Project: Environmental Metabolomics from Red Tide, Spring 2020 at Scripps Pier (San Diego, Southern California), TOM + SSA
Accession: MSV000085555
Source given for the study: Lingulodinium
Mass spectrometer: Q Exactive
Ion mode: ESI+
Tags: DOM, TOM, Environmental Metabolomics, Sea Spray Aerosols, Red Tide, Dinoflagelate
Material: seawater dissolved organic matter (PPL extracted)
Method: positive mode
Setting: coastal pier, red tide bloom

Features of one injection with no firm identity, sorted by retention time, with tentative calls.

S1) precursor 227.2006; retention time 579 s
79.0548 (6) <C6H7+>, 81.0704 (14) <C6H9+>, 83.0861 (28) <C6H11+>, 85.0653 (10) <C5H9O+>, 87.0809 (6) <C5H11O+>, 93.0703 (21) <C7H9+>, 95.0860 (49) <C7H11+>, 97.0652 (7) <C6H9O+>, 97.1016 (9) <C7H13+>, 99.0808 (10) <C6H11O+>, 107.0859 (27) <C8H11+>, 109.1015 (42) <C8H13+>, 111.0807 (16) <C7H11O+>, 121.1013 (45) <C9H13+>, 123.0806 (4) <C8H11O+>, 123.1170 (18) <C9H15+>, 125.0599 (9), 125.0962 (13) <C8H13O+>, 127.0754 (12) <C7H11O2+>, 135.1169 (25), 137.0961 (6), 139.0753 (82), 139.1114 (7) <C9H15O+ (loss of C5H12O)>, 149.1324 (37) <C11H17+ (loss of C3H10O2)>, 151.1118 (11), 151.1480 (34) <C11H19+ (loss of C3H8O2)>, 153.0909 (17), 153.1272 (12) <C10H17O+ (loss of C4H10O)>, 159.1168 (6), 167.1066 (6), 167.1429 (6) <C11H19O+ (loss of C3H8O)>, 177.1273 (8), 181.1586 (14) <C12H21O+ (loss of C2H6O)>, 191.1431 (9), 191.1793 (28) <C14H23+ (loss of 2 H2O)>, 209.1533 (100)
Interpretation: C14H27O2+; most likely C14H26O2 as [M+H]+. No structure assigned. Estimated probability 0.94.

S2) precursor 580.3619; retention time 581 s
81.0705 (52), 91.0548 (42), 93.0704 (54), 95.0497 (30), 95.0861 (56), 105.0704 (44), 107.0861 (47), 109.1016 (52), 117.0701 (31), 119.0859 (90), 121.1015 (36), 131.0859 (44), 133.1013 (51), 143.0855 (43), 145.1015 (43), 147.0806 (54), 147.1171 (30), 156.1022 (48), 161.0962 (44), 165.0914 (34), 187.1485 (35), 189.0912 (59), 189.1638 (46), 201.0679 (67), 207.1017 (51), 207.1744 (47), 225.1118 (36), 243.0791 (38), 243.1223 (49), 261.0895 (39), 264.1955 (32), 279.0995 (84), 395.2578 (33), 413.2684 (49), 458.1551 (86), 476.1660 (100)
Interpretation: Low-mass fragments fit 165.0914 C10H13O2+, 156.1022 C8H14NO2+, 147.1171 C11H15+, 145.1015 C11H13+, 143.0855 C11H11+, 133.1013 C10H13+, 131.0859 C10H11+, 121.1015 C9H13+, 119.0859 C9H11+, 117.0701 C9H9+, 109.1016 C8H13+, 107.0861 C8H11+, 105.0704 C8H9+, 95.0861 C7H11+, 95.0497 C6H7O+, 93.0704 C7H9+, 91.0548 C7H7+, 81.0705 C6H9+. Often a marker: 91.0548 (benzyl or tropylium); isomers are possible.

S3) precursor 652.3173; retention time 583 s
87.0447 (25) <C4H7O2+>, 91.0548 (4) <C7H7+>, 93.0705 (4) <C7H9+>, 95.0862 (4) <C7H11+>, 105.0703 (4) <C8H9+>, 119.0706 (20) <C5H11O3+>, 155.0704 (100) <C8H11O3+>, 173.0812 (21) <C8H13O4+>, 191.0914 (4) <C8H15O5+>, 205.1072 (10) <C9H17O5+>, 241.1068 (10) <C12H17O5+>, 259.1176 (32) <C12H19O6+>, 291.1438 (9) <C13H23O7+>, 345.1545 (29) <C16H25O8+>, 377.1796 (7) <C17H29O9+>, 431.1921 (11) <C20H31O10+>
Interpretation: C29H50NO15+; most likely C29H46O15 as [M+NH4]+. No structure assigned. Class: Carboxylic acids and derivatives. Estimated probability 0.89.
Structure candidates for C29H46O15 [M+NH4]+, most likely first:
0.15 COC(=O)CC(C)OC(=O)CC(C)OC(=O)CC(C)OC(=O)CC(C)OC(=O)CC(C)OC(=O)CC(C)OC(=O)CC(C)O (in silico)
0.85 none of these

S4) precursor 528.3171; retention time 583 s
79.0549 (48) <C6H7+>, 81.0705 (58) <C6H9+>, 91.0548 (63) <C7H7+>, 93.0704 (61) <C7H9+>, 95.0860 (57) <C7H11+>, 105.0703 (63) <C8H9+>, 107.0860 (50) <C8H11+>, 109.1016 (35) <C8H13+>, 117.0702 (50) <C9H9+>, 119.0859 (72) <C9H11+>, 121.1014 (51) <C9H13+>, 129.0701 (36) <C10H9+>, 131.0857 (74) <C10H11+>, 133.1014 (72) <C10H13+>, 135.0808 (27) <C9H11O+>, 135.1170 (36) <C10H15+>, 143.0858 (32) <C11H11+>, 145.1013 (78) <C11H13+>, 147.1169 (48) <C11H15+>, 157.1012 (37) <C12H13+>, 159.1169 (58) <C12H15+>, 161.0962 (22) <C11H13O+>, 161.1326 (38) <C12H17+>, 169.1011 (40) <C13H13+>, 171.1169 (31) <C13H15+>, 173.1326 (78) <C13H17+>, 175.1482 (29) <C13H19+>, 183.1167 (36) <C14H15+>, 187.1484 (26) <C14H19+>, 197.1327 (34) <C15H17+>, 213.1637 (42) <C16H21+>, 215.1796 (100) <C16H23+>, 229.1951 (52) <C17H25+>, 239.1795 (67) <C18H23+>, 257.1900 (66) <C18H25O+>, 430.2288 (24)
Interpretation: Tentative composition C27H46NO9+. Estimated probability 0.60.

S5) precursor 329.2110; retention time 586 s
79.0549 (9) <C6H7+>, 81.0705 (14) <C6H9+>, 91.0548 (10) <C7H7+>, 93.0704 (12) <C7H9+>, 95.0860 (13) <C7H11+>, 105.0703 (12) <C8H9+>, 107.0859 (10) <C8H11+>, 109.0652 (11) <C7H9O+>, 109.1015 (8) <C8H13+>, 117.0701 (8) <C9H9+>, 119.0858 (10) <C9H11+>, 121.0650 (7) <C8H9O+>, 121.1014 (9) <C9H13+>, 129.0700 (8) <C10H9+>, 131.0857 (11) <C10H11+>, 133.1013 (11) <C10H13+>, 135.0805 (9) <C9H11O+>, 143.0856 (10) <C11H11+>, 145.1013 (10) <C11H13+>, 147.0804 (9) <C10H11O+>, 149.0961 (9) <C10H13O+>, 157.1013 (7) <C12H13+>, 159.0806 (7) <C11H11O+>, 159.1169 (7) <C12H15+>, 161.0962 (7) <C11H13O+>, 169.1009 (7) <C13H13+>, 171.1167 (7) <C13H15+>, 173.0963 (7) <C12H13O+>, 183.1170 (7) <C14H15+>, 195.1171 (7) <C15H15+>, 213.1274 (10) <C15H17O+>, 268.2635 (100), 269.1536 (8) <C18H21O2+ (loss of C3H8O)>, 297.1846 (10) <C20H25O2+ (loss of CH4O)>, 311.1639 (17), 329.2110 (14) <C21H29O3+ (precursor)>
Interpretation: C21H29O3+; most likely C21H28O3 as [M+H]+. No structure assigned. Estimated probability 0.81.

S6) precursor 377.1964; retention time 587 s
79.0548 (7) <C6H7+>, 81.0705 (8) <C6H9+>, 83.0861 (12) <C6H11+>, 91.0547 (8) <C7H7+>, 93.0703 (9) <C7H9+>, 95.0860 (7) <C7H11+>, 105.0702 (9) <C8H9+>, 107.0859 (10) <C8H11+>, 109.0651 (6) <C7H9O+>, 117.0701 (6) <C9H9+>, 119.0857 (8) <C9H11+>, 121.0650 (6) <C8H9O+>, 123.0806 (6) <C8H11O+>, 129.0700 (5) <C10H9+>, 131.0856 (7) <C10H11+>, 133.1012 (6) <C10H13+>, 135.0805 (5) <C9H11O+>, 143.0851 (6) <C11H11+>, 145.1012 (7) <C11H13+>, 147.1168 (5) <C11H15+>, 149.0598 (11) <C9H9O2+>, 149.0960 (6) <C10H13O+>, 157.1011 (5) <C12H13+>, 163.0753 (5) <C10H11O2+>, 177.0548 (6) <C10H9O3+>, 191.0702 (15) <C11H11O3+>, 219.1009 (5) <C13H15O3+>, 233.1162 (5), 243.1380 (6) <C16H19O2+>, 245.1170 (13) <C15H17O3+>, 261.1482 (19) <C16H21O3+>, 285.1484 (7) <C18H21O3+ (loss of C3H8O3)>, 287.1279 (9) <C17H19O4+ (loss of C4H10O2)>, 303.1589 (100) <C18H23O4+ (loss of C3H6O2)>, 345.1695 (86) <C20H25O5+ (loss of CH4O)>, 377.1925 (17) <C21H29O6+ (precursor)>
Interpretation: C21H29O6+; most likely C21H28O6 as [M+H]+. No structure assigned. Estimated probability 0.84.

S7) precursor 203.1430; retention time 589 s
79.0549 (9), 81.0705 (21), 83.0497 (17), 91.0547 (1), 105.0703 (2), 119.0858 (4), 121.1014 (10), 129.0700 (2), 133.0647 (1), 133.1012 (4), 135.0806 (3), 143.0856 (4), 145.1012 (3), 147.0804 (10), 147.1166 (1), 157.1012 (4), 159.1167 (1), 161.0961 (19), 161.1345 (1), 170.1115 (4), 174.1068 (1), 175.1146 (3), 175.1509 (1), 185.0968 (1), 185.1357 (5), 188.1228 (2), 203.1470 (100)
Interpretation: Mass differences fit C3H6 to 161.0961, C2H6O to 157.1012, C4H8 to 147.0804, C5H8 to 135.0806. Ranked ion formulas (unconfirmed): C14H19O+ (79% of fragment height). Under C14H19O+: main product ions: 161.0961 C11H13O+, 159.1167 C12H15+, 157.1012 C12H13+, 147.1166 C11H15+, 147.0804 C10H11O+, 145.1012 C11H13+, 143.0856 C11H11+, 135.0806 C9H11O+, 133.1012 C10H13+, 133.0647 C9H9O+, 129.0700 C10H9+, 121.1014 C9H13+, 119.0858 C9H11+, 105.0703 C8H9+, 91.0547 C7H7+, 83.0497 C5H7O+, 81.0705 C6H9+, 79.0549 C6H7+.

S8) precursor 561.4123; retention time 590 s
419.3130 (12) <C24H44NaO4+>, 421.2924 (2) <C23H42NaO5+>, 463.3394 (30) <C26H48NaO5+ (loss of C6H10O)>, 519.3651 (2) <C29H52NaO6+ (loss of C3H6)>, 561.4128 (100) <C32H58NaO6+ (precursor)>
Interpretation: Tentative composition C32H58NaO6+. Estimated probability 0.53.

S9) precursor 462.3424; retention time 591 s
104.1074 (75) <C5H14NO+>, 132.1020 (16) <C6H14NO2+>, 462.3426 (100) <C24H48NO7+ (precursor)>
Interpretation: Tentatively LDGCC 14:0, CCCCCCCCCCCCCC(=O)OCC(O)COC(OCC[N+](C)(C)C)C(=O)[O-] or a related isomer (C24H47NO7, [M+H]+). Estimated probability 0.62.
Structure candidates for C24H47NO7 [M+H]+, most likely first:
0.62 LDGCC 14:0, CCCCCCCCCCCCCC(=O)OCC(O)COC(OCC[N+](C)(C)C)C(=O)[O-]
0.38 none of these

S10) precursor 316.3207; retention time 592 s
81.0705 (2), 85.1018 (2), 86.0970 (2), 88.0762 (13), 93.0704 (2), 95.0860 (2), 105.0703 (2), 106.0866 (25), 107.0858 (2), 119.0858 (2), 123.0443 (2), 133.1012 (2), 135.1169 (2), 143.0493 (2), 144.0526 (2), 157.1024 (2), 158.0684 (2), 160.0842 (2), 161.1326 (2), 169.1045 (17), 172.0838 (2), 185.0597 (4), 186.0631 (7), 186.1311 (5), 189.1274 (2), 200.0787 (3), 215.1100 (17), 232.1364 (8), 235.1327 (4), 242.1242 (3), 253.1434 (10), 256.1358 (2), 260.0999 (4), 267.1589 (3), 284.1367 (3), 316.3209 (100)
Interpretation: Tentative composition C19H42NO2+.

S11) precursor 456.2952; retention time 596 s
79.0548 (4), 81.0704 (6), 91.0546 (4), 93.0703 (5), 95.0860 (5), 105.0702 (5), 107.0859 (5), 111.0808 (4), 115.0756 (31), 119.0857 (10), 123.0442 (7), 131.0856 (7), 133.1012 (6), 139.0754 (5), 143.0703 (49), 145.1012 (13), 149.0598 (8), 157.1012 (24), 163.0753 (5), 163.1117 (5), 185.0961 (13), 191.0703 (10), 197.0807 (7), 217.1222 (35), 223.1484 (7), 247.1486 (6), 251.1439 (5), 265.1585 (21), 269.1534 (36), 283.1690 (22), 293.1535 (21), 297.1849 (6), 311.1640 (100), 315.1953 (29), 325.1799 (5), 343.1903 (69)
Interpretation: Low-mass fragments fit 157.1012 C12H13+, 145.1012 C11H13+, 143.0703 C7H11O3+, 133.1012 C10H13+, 131.0856 C10H11+, 123.0442 C7H7O2+, 119.0857 C9H11+, 115.0756 C6H11O2+, 105.0702 C8H9+, 81.0704 C6H9+.

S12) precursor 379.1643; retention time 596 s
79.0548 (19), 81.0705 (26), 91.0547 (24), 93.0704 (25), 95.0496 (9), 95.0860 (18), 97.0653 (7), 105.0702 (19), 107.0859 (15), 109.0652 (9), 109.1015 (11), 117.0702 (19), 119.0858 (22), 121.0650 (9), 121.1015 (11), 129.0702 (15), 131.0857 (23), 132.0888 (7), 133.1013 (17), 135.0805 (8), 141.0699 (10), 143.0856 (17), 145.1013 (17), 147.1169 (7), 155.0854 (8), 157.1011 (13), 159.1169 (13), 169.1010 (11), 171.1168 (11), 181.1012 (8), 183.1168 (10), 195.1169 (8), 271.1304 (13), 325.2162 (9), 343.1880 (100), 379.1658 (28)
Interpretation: Mass differences fit HCl to 343.1880. Low-mass fragments fit 171.1168 C13H15+, 169.1010 C13H13+, 159.1169 C12H15+, 157.1011 C12H13+, 155.0854 C12H11+, 147.1169 C11H15+, 145.1013 C11H13+, 143.0856 C11H11+, 141.0699 C11H9+, 135.0805 C9H11O+, 133.1013 C10H13+, 131.0857 C10H11+, 129.0702 C10H9+, 121.1015 C9H13+, 121.0650 C8H9O+, 119.0858 C9H11+, 117.0702 C9H9+, 109.1015 C8H13+, 109.0652 C7H9O+, 107.0859 C8H11+, 105.0702 C8H9+, 97.0653 C6H9O+, 95.0860 C7H11+, 95.0496 C6H7O+, 93.0704 C7H9+, 91.0547 C7H7+, 81.0705 C6H9+, 79.0548 C6H7+. Often a marker: 91.0547 (benzyl or tropylium); isomers are possible.

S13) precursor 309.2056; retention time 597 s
81.0704 (9) <C6H9+>, 95.0859 (4) <C7H11+>, 109.0650 (4) <C7H9O+>, 111.0443 (14) <C6H7O2+>, 121.1013 (4) <C9H13+>, 133.1012 (4) <C10H13+>, 135.1169 (5) <C10H15+>, 137.0597 (100) <C8H9O2+>, 147.1167 (7) <C11H15+>, 149.0961 (5) <C10H13O+>, 161.0960 (7) <C11H13O+>, 175.1117 (6) <C12H15O+>, 203.1793 (9) <C15H23+>, 213.1636 (5) <C16H21+ (loss of C2H8O4)>, 231.1742 (14) <C16H23O+ (loss of C2H6O3)>, 249.1847 (13) <C16H25O2+ (loss of C2H4O2)>, 277.1796 (45) <C17H25O3+ (loss of CH4O)>, 295.1901 (24) <C17H27O4+ (loss of CH2)>
Interpretation: C18H29O4+; most likely C18H28O4 as [M+H]+. No structure assigned. Estimated probability 0.80.

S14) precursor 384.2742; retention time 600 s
75.0447 (24) <C3H7O2+>, 79.0548 (11) <C6H7+>, 81.0705 (14) <C6H9+>, 83.0497 (21) <C5H7O+>, 83.0861 (11) <C6H11+>, 85.0654 (9) <C5H9O+>, 91.0547 (14) <C7H7+>, 93.0704 (15) <C7H9+>, 95.0496 (11) <C6H7O+>, 95.0860 (16) <C7H11+>, 97.0652 (9) <C6H9O+>, 99.0445 (11) <C5H7O2+>, 101.0601 (38) <C5H9O2+>, 105.0703 (22) <C8H9+>, 107.0859 (17) <C8H11+>, 109.0651 (13) <C7H9O+>, 109.1015 (16) <C8H13+>, 113.0600 (27) <C6H9O2+>, 117.0701 (13) <C9H9+>, 119.0705 (100) <C5H11O3+>, 119.0842 (13), 121.0650 (9) <C8H9O+>, 123.0807 (11) <C8H11O+>, 129.0700 (16) <C10H9+>, 131.0856 (30) <C10H11+>, 133.1012 (10) <C10H13+>, 135.0805 (12) <C9H11O+>, 143.0856 (8) <C11H11+>, 145.1012 (22) <C11H13+>, 147.0804 (8) <C10H11O+>, 155.0854 (12) <C12H11+>, 165.1274 (8) <C11H17O+>, 169.1010 (9) <C13H13+>, 171.1168 (11) <C13H15+>, 173.0961 (13) <C12H13O+>, 211.1481 (9) <C16H19+>
Interpretation: C21H38NO5+; most likely C21H34O5 as [M+NH4]+. No structure assigned. Estimated probability 0.85.

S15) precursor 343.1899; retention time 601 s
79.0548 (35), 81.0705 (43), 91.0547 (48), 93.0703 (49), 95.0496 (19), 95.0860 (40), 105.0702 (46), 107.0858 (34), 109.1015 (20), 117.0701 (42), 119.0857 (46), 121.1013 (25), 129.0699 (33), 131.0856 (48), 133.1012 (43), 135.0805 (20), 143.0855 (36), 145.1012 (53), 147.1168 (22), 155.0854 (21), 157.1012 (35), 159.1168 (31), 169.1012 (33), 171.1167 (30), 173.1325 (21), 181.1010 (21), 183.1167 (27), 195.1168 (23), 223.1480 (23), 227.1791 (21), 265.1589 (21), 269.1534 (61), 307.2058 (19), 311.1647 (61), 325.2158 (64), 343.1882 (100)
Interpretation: Mass differences fit CH4O to 311.1647. Low-mass fragments fit 173.1325 C13H17+, 171.1167 C13H15+, 169.1012 C13H13+, 159.1168 C12H15+, 157.1012 C12H13+, 155.0854 C12H11+, 147.1168 C11H15+, 145.1012 C11H13+, 143.0855 C11H11+, 135.0805 C9H11O+, 133.1012 C10H13+, 131.0856 C10H11+, 129.0699 C10H9+, 121.1013 C9H13+, 119.0857 C9H11+, 117.0701 C9H9+, 109.1015 C8H13+, 107.0858 C8H11+, 105.0702 C8H9+, 95.0860 C7H11+, 95.0496 C6H7O+, 93.0703 C7H9+, 91.0547 C7H7+, 81.0705 C6H9+, 79.0548 C6H7+. Often a marker: 91.0547 (benzyl or tropylium); isomers are possible.
